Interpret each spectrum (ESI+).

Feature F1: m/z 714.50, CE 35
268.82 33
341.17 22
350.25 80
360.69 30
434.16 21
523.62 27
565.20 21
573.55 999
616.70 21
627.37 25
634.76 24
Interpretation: Tentative composition C39H73NO8P+. This scan alone may not settle the call. tR 4959 s.

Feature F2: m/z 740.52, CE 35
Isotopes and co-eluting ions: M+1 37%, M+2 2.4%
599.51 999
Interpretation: Tentative composition C41H75NO8P+. Likely class: Glycerophospholipids. (p = 0.85). tR 4970 s.

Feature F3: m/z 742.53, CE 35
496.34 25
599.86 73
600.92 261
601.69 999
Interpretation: Tentative composition C41H77NO8P+. This scan alone may not settle the call. The spectrum may be mixed. tR 5000 s.

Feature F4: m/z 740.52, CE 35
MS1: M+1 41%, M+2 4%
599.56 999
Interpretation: Tentative composition C41H75NO8P+. This scan alone may not settle the call. tR 4998 s.

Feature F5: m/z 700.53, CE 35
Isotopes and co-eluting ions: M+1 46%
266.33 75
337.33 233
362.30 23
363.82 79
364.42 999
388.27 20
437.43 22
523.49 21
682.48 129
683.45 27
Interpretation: Tentative composition C39H75NO7P+. This ion alone may not settle the call. tR 4994 s.

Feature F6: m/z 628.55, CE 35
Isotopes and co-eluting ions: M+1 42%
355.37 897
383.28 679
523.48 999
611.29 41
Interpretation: Tentative composition C37H74NO6+. This scan alone may not settle the call. tR 5000 s.

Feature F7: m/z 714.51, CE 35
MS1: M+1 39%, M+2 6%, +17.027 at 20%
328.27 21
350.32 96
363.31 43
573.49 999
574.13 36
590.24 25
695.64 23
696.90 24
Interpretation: Tentative composition C39H73NO8P+. tR 4961 s.

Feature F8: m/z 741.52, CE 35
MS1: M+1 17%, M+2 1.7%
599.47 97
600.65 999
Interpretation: Tentative composition C41H75NO8P+. The selected precursor is its M+1 isotope peak. tR 5001 s.

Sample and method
Listed for the study as a whole: food metagenome, blank sample
Mass spectrometer: LTQ-FT (Thermo Fisher Scientific)
This injection: food: Cheeses (processed); organism: food metagenome
Study: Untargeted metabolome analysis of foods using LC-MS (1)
